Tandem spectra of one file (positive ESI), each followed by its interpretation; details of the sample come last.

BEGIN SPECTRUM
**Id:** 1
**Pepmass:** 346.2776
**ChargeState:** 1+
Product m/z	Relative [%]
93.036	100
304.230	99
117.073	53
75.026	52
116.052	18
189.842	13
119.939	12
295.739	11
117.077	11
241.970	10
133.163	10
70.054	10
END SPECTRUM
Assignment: Losses from the precursor: C3H6 to 304.230. Candidate ion formulas, none certain: C19H40NO2S+ 0.09. Observed at 764 s. Energy setting: 35.

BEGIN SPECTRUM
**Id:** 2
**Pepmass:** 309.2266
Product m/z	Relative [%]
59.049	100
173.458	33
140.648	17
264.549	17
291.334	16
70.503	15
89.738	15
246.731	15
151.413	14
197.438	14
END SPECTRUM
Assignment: Tentatively PPG (5), CC(O)COC(C)COC(C)COC(C)COC(C)CO (C15H32O6, [M+H]+). Some main peaks are unassigned, so the spectrum may be mixed. Observed at 764 s. Energy setting: 35.

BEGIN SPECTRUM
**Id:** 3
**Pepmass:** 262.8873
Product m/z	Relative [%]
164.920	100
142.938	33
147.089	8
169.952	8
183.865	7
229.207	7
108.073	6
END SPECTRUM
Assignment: Likely inorganic or metal-containing ion. This scan alone may not settle the call. Estimated probability 0.78. Observed at 764 s. Energy setting: 35.

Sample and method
Instrument: Obitrap ID-X Tribrid
Method: HILIC, positive ESI, metabolomics
Run type: pooled QC
Sample: material: Bone
Title: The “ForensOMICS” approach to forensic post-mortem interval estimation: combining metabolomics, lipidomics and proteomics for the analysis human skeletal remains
